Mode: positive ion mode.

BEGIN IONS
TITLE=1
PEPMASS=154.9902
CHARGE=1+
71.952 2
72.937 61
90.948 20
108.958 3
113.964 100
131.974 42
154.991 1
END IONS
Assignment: Likely inorganic or metal-containing ion. RT = 403 s

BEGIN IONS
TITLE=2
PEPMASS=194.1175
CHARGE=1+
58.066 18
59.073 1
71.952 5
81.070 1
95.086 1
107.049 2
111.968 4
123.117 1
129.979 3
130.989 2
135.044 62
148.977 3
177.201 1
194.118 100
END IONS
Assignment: Mass differences fit C3H9N to 135.044. [M]+ of C11H16NO2; best candidate, uncertain: (4-carboxyphenyl)methyl-trimethylazanium, C[N+](C)(C)Cc1ccc(C(=O)O)cc1. RT = 404 s.
Candidates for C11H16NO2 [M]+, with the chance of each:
(4-carboxyphenyl)methyl-trimethylazanium, C[N+](C)(C)Cc1ccc(C(=O)O)cc1 0.57
(3-carboxyphenyl)methyl-trimethylazanium, C[N+](C)(C)Cc1cccc(C(=O)O)c1 0.06
other 0.37

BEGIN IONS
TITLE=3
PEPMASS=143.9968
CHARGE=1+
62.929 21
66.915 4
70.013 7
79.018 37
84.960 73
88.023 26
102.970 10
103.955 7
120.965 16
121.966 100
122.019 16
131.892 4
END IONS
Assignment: Likely inorganic or metal-containing ion. This scan alone may not settle the call. RT = 404 s

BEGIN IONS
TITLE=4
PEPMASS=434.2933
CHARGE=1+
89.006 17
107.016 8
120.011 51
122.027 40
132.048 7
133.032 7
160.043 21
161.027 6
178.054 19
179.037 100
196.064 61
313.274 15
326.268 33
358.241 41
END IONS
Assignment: Fragment formulas: 358.241 C19H36NO3S+, 196.064 C6H14NO4S+, 179.037 C6H11O4S+, 120.011 C3H6NO2S+. Tentatively CCCCCCCCCCCCCCCC(=O)NC(CSCC(O)CO)C(=O)O or a related isomer (C22H43NO5S, [M+H]+). Likely class: Carboxylic acids and derivatives. RT = 405 s.
Candidates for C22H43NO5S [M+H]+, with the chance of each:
CCCCCCCCCCCCCCCC(=O)NC(CSCC(O)CO)C(=O)O 0.50
CCCCCCCCCCCCCCCC(=O)NC(CSC(CO)CO)C(=O)O 0.09
other 0.41

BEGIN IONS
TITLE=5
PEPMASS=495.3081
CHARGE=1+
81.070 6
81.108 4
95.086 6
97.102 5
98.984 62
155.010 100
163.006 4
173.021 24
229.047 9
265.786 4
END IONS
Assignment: Main product ions: 229.047 C6H14O7P+, 173.021 C3H10O6P+, 155.010 C3H8O5P+, 98.984 H4O4P+. Ion C24H48O8P+, likely [M+H]+ of C24H47O8P; structure open. Likely class: Glycerophospholipids. RT = 409 s

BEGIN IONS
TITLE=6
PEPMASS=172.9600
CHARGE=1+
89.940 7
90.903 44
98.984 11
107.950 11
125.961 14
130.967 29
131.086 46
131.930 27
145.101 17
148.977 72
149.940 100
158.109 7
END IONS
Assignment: Likely inorganic or metal-containing ion. RT = 412 s

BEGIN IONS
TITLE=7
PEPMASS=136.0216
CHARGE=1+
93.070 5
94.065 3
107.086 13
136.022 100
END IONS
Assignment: Best ion formula, uncertain: C7H6NS+. RT = 414 s

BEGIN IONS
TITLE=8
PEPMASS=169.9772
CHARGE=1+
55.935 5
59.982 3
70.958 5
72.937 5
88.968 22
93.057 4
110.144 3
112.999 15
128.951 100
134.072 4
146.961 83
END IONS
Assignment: Likely inorganic or metal-containing ion. RT = 414 s

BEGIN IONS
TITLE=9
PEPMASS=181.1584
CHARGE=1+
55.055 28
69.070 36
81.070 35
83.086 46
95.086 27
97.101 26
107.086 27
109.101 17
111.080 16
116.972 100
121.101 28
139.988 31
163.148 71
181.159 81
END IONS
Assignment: Mass differences fit H2O to 163.148. Fragment formulas: 163.148 C12H19+, 83.086 C6H11+, 69.070 C5H9+. Composition C12H21O+; not identified further. RT = 417 s

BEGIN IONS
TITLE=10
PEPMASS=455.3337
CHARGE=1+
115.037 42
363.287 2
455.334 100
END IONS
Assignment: Ion C24H48NaO6+, likely [M+Na]+ of C24H48O6; structure open. RT = 418 s

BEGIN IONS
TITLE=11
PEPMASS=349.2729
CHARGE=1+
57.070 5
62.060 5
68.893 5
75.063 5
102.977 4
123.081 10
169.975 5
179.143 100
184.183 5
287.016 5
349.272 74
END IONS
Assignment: Composition C22H37O3+; not identified further. This scan alone may not settle the call. RT = 419 s

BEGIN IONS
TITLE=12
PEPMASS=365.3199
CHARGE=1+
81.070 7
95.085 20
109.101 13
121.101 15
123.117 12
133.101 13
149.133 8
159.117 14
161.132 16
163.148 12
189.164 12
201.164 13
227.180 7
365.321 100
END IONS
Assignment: Best ion formula, uncertain: C27H41+. RT = 424 s

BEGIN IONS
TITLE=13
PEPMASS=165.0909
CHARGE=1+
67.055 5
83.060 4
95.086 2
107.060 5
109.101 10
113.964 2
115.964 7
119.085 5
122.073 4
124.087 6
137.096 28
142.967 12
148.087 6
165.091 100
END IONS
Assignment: Mass differences fit CO to 137.096, CH2O2 to 119.085. [M+H]+ of C10H12O2; best candidate, uncertain: Duroquinone, CC1=C(C)C(=O)C(C)=C(C)C1=O. RT = 426 s.
Candidates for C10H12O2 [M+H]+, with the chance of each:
Duroquinone, CC1=C(C)C(=O)C(C)=C(C)C1=O 0.63
CC1=C2CCC(C)C=C2OC1=O 0.04
other 0.33

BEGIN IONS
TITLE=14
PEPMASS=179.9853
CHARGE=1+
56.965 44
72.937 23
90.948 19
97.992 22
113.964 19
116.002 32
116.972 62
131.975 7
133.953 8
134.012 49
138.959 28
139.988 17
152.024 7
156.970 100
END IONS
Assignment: Likely inorganic or metal-containing ion. RT = 428 s

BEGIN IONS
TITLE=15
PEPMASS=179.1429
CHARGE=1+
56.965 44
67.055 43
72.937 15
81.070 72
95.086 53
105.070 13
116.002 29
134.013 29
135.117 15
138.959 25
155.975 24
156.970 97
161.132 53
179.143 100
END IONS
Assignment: Mass differences fit H2O to 161.132. Fragment formulas: 161.132 C12H17+, 95.086 C7H11+, 81.070 C6H9+. Composition C12H19O+; not identified further. RT = 430 s

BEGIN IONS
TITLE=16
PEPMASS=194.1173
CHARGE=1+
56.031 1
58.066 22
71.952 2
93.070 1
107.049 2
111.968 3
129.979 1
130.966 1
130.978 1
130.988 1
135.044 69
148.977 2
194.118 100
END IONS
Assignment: Mass differences fit C3H9N to 135.044. Fragment formulas: 135.044 C8H7O2+, 58.066 C3H8N+. [M]+ of C11H16NO2; best candidate, uncertain: (4-carboxyphenyl)methyl-trimethylazanium, C[N+](C)(C)Cc1ccc(C(=O)O)cc1. RT = 435 s.
Candidates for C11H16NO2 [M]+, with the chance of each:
(4-carboxyphenyl)methyl-trimethylazanium, C[N+](C)(C)Cc1ccc(C(=O)O)cc1 0.58
(3-carboxyphenyl)methyl-trimethylazanium, C[N+](C)(C)Cc1cccc(C(=O)O)c1 0.06
other 0.36

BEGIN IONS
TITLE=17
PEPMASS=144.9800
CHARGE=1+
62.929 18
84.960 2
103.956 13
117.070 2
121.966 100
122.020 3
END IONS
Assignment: Likely inorganic or metal-containing ion. RT = 440 s

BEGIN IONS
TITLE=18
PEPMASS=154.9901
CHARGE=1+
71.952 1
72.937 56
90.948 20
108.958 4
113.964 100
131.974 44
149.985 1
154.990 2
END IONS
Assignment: Likely inorganic or metal-containing ion. RT = 442 s

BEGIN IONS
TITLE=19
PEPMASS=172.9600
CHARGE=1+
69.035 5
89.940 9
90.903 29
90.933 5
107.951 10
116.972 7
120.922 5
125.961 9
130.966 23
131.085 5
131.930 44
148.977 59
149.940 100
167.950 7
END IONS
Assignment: Likely inorganic or metal-containing ion. RT = 442 s

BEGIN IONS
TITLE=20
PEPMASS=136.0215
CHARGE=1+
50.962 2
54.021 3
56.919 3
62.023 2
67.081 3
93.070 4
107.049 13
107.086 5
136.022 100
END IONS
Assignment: Likely inorganic or metal-containing ion. This scan alone may not settle the call. RT = 444 s

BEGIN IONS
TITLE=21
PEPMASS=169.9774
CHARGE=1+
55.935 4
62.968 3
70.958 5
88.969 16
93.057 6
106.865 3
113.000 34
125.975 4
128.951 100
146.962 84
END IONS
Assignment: Likely inorganic or metal-containing ion. RT = 445 s

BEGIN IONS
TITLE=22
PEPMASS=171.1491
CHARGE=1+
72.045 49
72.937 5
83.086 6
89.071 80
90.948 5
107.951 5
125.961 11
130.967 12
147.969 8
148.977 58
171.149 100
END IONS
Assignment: Tentatively 3-Cyclohexyl-1,1-dimethylurea, CN(C)C(=O)NC1CCCCC1 or a related isomer (C9H18N2O, [M+H]+). RT = 448 s.
Candidates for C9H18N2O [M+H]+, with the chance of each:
3-Cyclohexyl-1,1-dimethylurea, CN(C)C(=O)NC1CCCCC1 0.46
other 0.54

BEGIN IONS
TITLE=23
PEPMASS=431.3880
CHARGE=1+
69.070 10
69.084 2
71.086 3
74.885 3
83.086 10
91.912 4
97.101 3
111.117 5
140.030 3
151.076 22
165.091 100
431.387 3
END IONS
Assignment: Tentatively alpha-Tocopherol, Cc1c(C)c2c(c(C)c1O)CCC(C)(CCCC(C)CCCC(C)CCCC(C)C)O2 or a related isomer (C29H50O2, [M+H]+). Likely class: Prenol lipids. RT = 450 s.
Candidates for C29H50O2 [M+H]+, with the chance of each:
alpha-Tocopherol, Cc1c(C)c2c(c(C)c1O)CCC(C)(CCCC(C)CCCC(C)CCCC(C)C)O2 0.61
COc1cc2c(c(C)c1C)OC(C)(CCCC(C)CCCC(C)CCCC(C)C)CC2 0.03
other 0.36

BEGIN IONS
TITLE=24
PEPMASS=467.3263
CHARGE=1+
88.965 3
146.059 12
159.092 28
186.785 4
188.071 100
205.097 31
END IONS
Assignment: Tentatively the lipid FA 18:2 amide of tryptophan (C29H42N2O3, [M+H]+). RT = 458 s

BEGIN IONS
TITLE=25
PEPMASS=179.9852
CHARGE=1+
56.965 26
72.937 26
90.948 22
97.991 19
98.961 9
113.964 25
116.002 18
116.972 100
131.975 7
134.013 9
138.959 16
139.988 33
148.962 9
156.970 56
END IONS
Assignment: Likely inorganic or metal-containing ion. RT = 458 s

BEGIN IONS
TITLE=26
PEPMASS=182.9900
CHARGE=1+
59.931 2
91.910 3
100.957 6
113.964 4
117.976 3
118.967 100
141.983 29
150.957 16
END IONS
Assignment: Likely inorganic or metal-containing ion. RT = 464 s

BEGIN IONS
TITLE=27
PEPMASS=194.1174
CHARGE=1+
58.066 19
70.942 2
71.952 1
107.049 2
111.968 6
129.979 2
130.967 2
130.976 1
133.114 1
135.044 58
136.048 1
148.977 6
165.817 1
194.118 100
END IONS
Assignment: Mass differences fit C3H9N to 135.044. Fragments: 135.044 C8H7O2+, 58.066 C3H8N+. [M]+ of C11H16NO2; best candidate, uncertain: (4-carboxyphenyl)methyl-trimethylazanium, C[N+](C)(C)Cc1ccc(C(=O)O)cc1. RT = 466 s.
Candidates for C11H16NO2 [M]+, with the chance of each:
(4-carboxyphenyl)methyl-trimethylazanium, C[N+](C)(C)Cc1ccc(C(=O)O)cc1 0.57
(3-carboxyphenyl)methyl-trimethylazanium, C[N+](C)(C)Cc1cccc(C(=O)O)c1 0.06
other 0.37

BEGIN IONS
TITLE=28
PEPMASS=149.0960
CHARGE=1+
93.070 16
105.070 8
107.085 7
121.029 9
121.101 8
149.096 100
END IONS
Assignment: Mass differences fit CO to 121.101, C2H2O to 107.085. Fragment formulas: 121.101 C9H13+, 105.070 C8H9+, 93.070 C7H9+. Ion C10H13O+, likely [M+H]+ of C10H12O; structure open. RT = 467 s.
Candidates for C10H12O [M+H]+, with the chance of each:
tricyclo[4.2.2.01,5]dec-4-en-3-one, O=C1C=C2C3CCC2(CC3)C1 0.22
6a-methyl-1-methylidene-5,6-dihydro-4H-pentalen-2-one, C=C1C(=O)C=C2CCCC12C 0.05
4-(cyclohexen-1-yl)buta-1,3-dien-1-one, O=C=CC=CC1=CCCCC1 0.04
8-methyltetracyclo[4.3.0.01,3.06,8]nonan-9-one, CC12CC13CCC1CC13C2=O 0.04
other 0.65

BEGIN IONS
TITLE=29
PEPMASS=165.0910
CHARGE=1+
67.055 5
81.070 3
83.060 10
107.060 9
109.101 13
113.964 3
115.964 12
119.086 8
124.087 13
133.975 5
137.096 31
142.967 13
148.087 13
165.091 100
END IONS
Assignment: Mass differences fit CO to 137.096, CH2O2 to 119.086. [M+H]+ of C10H12O2; best candidate, uncertain: Duroquinone, CC1=C(C)C(=O)C(C)=C(C)C1=O. RT = 469 s

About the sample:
Sample origin: Mus musculus
Mass spectrometer: Q Exactive
Latitude and longitude as deposited: 40.10 N, 107.25 W
Material: feces
Strain: C57BL/6N
Time: day -1
Method: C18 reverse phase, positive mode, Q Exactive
Setting: chronic disruption of rhythms
Social defeat: SD
Treatment: vehicle (borate-buffered saline)
Data set: ONR Primary - Stool
